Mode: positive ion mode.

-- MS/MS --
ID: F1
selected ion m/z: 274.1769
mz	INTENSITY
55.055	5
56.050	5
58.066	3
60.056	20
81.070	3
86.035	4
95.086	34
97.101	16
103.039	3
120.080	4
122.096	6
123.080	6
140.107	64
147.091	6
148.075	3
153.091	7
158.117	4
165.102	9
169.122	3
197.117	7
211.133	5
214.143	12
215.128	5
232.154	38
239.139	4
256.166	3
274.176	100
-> Likely formula C12H23N3O4 ([M+H]+, ion C12H24N3O4+). (p = 0.79). Retention 134 s.
Assigned peaks: 274.176 C12H24N3O4+ (precursor) | 256.166 C12H22N3O3+ | 239.139 C12H19N2O3+ | 232.154 C11H22NO4+ | 215.128 C11H19O4+ | 214.143 C11H20NO3+ | 197.117 C11H17O3+ | 169.122 C10H17O2+ | 165.102 C9H13N2O+ | 158.117 C8H16NO2+ | 153.091 C9H13O2+ | 147.091 C9H11N2+ | 140.107 C8H14NO+ | 123.080 C8H11O+ | 122.096 C8H12N+ | 120.080 C8H10N+ | 103.039 C4H7O3+ | 97.101 C7H13+ | 95.086 C7H11+ | 81.070 C6H9+ | 58.066 C3H8N+ | 56.050 C3H6N+ | 55.055 C4H7+

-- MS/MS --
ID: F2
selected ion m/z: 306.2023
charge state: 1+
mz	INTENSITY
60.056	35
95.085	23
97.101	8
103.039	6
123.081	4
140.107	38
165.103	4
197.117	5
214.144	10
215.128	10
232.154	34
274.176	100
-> Tentative composition C13H28N3O5+. (p = 0.51). Retention 136 s.
Assigned peaks: 274.176 C12H24N3O4+ | 232.154 C11H22NO4+ | 215.128 C11H19O4+ | 214.144 C11H20NO3+ | 197.117 C11H17O3+ | 165.103 C9H13N2O+ | 140.107 C8H14NO+ | 123.081 C8H11O+ | 103.039 C4H7O3+ | 97.101 C7H13+ | 95.085 C7H11+

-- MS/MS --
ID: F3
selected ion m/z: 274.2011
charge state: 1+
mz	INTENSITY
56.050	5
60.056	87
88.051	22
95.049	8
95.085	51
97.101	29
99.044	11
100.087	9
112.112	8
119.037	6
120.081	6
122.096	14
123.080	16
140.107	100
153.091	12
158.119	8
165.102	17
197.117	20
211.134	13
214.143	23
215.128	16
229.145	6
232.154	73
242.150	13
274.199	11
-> Ion formula C14H28NO4+; adduct and structure open. This scan alone may not settle the call. (p = 0.96). Retention 138 s.
Assigned peaks: 274.199 C14H28NO4+ (precursor) | 232.154 C11H22NO4+ | 215.128 C11H19O4+ | 214.143 C11H20NO3+ | 211.134 C12H19O3+ | 197.117 C11H17O3+ | 140.107 C8H14NO+ | 123.080 C8H11O+ | 122.096 C8H12N+ | 120.081 C8H10N+ | 112.112 C7H14N+ | 99.044 C5H7O2+ | 97.101 C7H13+ | 95.085 C7H11+ | 95.049 C6H7O+ | 56.050 C3H6N+

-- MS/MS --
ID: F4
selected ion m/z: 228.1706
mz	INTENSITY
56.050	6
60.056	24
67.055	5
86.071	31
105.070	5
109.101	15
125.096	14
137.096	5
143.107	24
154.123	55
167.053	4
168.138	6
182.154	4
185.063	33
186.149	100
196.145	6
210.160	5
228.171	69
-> Tentative composition C11H22N3O2+. (p = 0.63). Retention 139 s.
Assigned peaks: 228.171 C11H22N3O2+ (precursor) | 210.160 C11H20N3O+ | 196.145 C10H18N3O+ | 186.149 C10H20NO2+ | 168.138 C10H18NO+ | 154.123 C9H16NO+ | 143.107 C8H15O2+ | 137.096 C9H13O+ | 125.096 C8H13O+ | 109.101 C8H13+ | 105.070 C8H9+ | 86.071 C3H8N3+ | 67.055 C5H7+ | 56.050 C3H6N+

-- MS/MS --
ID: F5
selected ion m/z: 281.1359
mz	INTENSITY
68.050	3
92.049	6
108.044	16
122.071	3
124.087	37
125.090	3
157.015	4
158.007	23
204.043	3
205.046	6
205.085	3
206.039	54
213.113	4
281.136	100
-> Tentative composition C13H22NaO5+. Another ion of the same compound would help confirm this. Retention 140 s.

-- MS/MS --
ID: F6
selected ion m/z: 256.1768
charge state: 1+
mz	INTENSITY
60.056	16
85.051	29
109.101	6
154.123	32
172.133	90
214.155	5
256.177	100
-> Low-mass fragments fit 109.101 C8H13+. Formula: undetermined. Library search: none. Retention 140 s.

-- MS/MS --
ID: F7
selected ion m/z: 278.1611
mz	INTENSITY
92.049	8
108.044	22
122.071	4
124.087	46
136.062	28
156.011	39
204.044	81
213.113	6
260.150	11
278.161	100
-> Neutral losses: H2O to 260.150. Low-mass fragments fit 136.062 C5H6N5+, 124.087 C6H10N3+, 92.049 C6H6N+. Possible markers: 136.062 (protonated adenine). Formula: undetermined. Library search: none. Retention 143 s.

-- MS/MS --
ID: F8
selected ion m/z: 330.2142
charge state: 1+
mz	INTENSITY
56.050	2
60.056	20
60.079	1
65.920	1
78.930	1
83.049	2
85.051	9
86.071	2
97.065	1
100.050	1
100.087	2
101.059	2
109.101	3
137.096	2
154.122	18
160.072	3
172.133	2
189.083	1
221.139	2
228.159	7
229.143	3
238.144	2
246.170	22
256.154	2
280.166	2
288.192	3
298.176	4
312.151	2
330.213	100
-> Low-mass fragments fit 172.133 C9H18NO2+, 154.122 C9H16NO+, 137.096 C9H13O+, 109.101 C8H13+, 101.059 C5H9O2+, 100.087 C4H10N3+, 100.050 C3H6N3O+, 86.071 C3H8N3+, 83.049 C5H7O+, 56.050 C3H6N+. Formula: undetermined. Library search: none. Retention 143 s.

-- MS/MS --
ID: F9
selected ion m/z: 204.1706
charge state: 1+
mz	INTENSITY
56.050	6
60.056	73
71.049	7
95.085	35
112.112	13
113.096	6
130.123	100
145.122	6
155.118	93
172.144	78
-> Tentative composition C9H22N3O2+. (p = 0.51). Retention 144 s.
Assigned peaks: 172.144 C8H18N3O+ | 155.118 C8H15N2O+ | 145.122 C8H17O2+ | 130.123 C7H16NO+ | 113.096 C7H13O+ | 112.112 C7H14N+ | 95.085 C7H11+ | 71.049 C4H7O+ | 56.050 C3H6N+

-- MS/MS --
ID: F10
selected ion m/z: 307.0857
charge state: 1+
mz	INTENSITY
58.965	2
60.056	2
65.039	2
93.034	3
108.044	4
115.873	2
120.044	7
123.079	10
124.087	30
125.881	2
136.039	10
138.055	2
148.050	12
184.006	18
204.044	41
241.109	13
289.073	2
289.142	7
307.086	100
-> Likely Cc1cc(C)nc(NS(=O)(=O)c2ccc(NC=O)cc2)n1 (C13H14N4O3S, [M+H]+). Class: Benzene and substituted derivatives. (p = 0.72). Retention 145 s.
Chance of each structure for C13H14N4O3S [M+H]+: Cc1cc(C)nc(NS(=O)(=O)c2ccc(NC=O)cc2)n1 (72%) | none of these (28%)
Assigned peaks: 307.086 C13H15N4O3S+ (precursor) | 241.109 C13H13N4O+ | 204.044 C6H10N3O3S+ | 184.006 C7H6NO3S+ (*S(=O)(=O)c1ccc(NC=O)cc1) | 148.050 C7H6N3O+ | 138.055 C7H8NO2+ | 136.039 C7H6NO2+ | 124.087 C6H10N3+ (*Nc1nc(C)cc(C)n1) | 123.079 C6H9N3+• | 120.044 C7H6NO+ (*c1ccc(NC=O)cc1) | 108.044 C6H6NO+ | 93.034 C6H5O+ | 65.039 C5H5+

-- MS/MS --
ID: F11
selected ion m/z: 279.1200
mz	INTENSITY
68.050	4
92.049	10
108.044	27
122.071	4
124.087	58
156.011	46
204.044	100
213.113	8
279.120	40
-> Ion formula C13H20NaO5+; adduct and structure open. Another ion of the same compound would help confirm this. Much of the strong signal is not assigned to this ion. Retention 147 s.

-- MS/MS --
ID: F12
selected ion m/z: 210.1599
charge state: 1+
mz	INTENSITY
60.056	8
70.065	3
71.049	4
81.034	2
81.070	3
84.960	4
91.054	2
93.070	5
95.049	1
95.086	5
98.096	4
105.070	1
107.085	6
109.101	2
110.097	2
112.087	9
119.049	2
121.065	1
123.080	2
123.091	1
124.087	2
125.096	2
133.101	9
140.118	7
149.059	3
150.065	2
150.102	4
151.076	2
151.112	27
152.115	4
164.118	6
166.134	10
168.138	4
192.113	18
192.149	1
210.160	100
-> Likely formula C11H19N3O ([M+H]+, ion C11H20N3O+). (p = 0.77). Retention 149 s.
Assigned peaks: 210.160 C11H20N3O+ (precursor) | 192.149 C11H18N3+ | 168.138 C10H18NO+ | 166.134 C9H16N3+ | 164.118 C9H14N3+ | 151.112 C10H15O+ | 150.102 C8H12N3+ | 140.118 C7H14N3+ | 133.101 C10H13+ | 125.096 C8H13O+ | 124.087 C6H10N3+ | 123.091 C7H11N2+ | 123.080 C8H11O+ | 121.065 C8H9O+ | 112.087 C5H10N3+ | 110.097 C7H12N+ | 109.101 C8H13+ | 107.085 C8H11+ | 105.070 C8H9+ | 98.096 C6H12N+ | 95.086 C7H11+ | 95.049 C6H7O+ | 93.070 C7H9+ | 91.054 C7H7+ | 81.070 C6H9+ | 81.034 C5H5O+ | 71.049 C4H7O+ | 70.065 C4H8N+

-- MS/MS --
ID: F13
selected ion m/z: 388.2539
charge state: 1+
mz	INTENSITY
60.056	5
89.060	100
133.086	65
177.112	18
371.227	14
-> Likely Octaethylene glycol, OCCOCCOCCOCCOCCOCCOCCOCCO (C16H34O9, [M+NH4]+). Class: Organooxygen compounds. (p = 0.90). Retention 150 s.
Chance of each structure for C16H34O9 [M+NH4]+: Octaethylene glycol, OCCOCCOCCOCCOCCOCCOCCOCCO (90%) | none of these (10%)
Assigned peaks: 371.227 C16H35O9+ | 177.112 C8H17O4+ (*CCOCCOCCOCCO) | 133.086 C6H13O3+ (*CCOCCOCCO) | 89.060 C4H9O2+ (*CCOCCO)

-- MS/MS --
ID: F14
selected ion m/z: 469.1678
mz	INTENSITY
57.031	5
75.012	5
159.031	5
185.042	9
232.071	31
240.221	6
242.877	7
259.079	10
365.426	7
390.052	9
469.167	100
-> Tentative composition C20H30NaO11+. (p = 0.51). Retention 151 s.
Chance of each structure for C20H30O11 [M+Na]+: COc1cc(C=CCO)cc(OC)c1OC(CO)COC1OC(CO)C(O)C(O)C1O (12%) | none of these (88%)
Assigned peaks: 469.167 C20H30NaO11+ (precursor) | 259.079 C9H16NaO7+ | 232.071 C11H13NaO4+• | 185.042 C6H10NaO5+

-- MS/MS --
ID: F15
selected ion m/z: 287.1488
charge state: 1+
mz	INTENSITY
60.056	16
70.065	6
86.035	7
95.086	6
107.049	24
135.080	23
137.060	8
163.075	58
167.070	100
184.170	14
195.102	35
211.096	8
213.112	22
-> [M+H]+ of C14H22O6; best candidate, uncertain: COc1cc(CCCO)cc(OC)c1OC(CO)CO. Class: Benzene and substituted derivatives. (p = 0.66). Retention 152 s.
Chance of each structure for C14H22O6 [M+H]+: COc1cc(CCCO)cc(OC)c1OC(CO)CO (66%) | none of these (34%)
Assigned peaks: 213.112 C11H17O4+ | 211.096 C11H15O4+ | 195.102 C11H15O3+ | 167.070 C9H11O3+ | 137.060 C8H9O2+ | 135.080 C9H11O+ | 107.049 C7H7O+ | 95.086 C7H11+

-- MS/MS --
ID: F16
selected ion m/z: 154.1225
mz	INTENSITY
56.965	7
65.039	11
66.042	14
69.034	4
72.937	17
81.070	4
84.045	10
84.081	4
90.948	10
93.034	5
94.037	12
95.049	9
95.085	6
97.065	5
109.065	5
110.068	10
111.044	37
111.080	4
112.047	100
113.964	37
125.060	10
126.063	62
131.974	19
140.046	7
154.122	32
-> Tentative composition C9H16NO+. Much of the strong signal is not assigned to this ion. Retention 152 s.

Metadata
Source given for the study: environmental samples
Acquired on: Q Exactive
Study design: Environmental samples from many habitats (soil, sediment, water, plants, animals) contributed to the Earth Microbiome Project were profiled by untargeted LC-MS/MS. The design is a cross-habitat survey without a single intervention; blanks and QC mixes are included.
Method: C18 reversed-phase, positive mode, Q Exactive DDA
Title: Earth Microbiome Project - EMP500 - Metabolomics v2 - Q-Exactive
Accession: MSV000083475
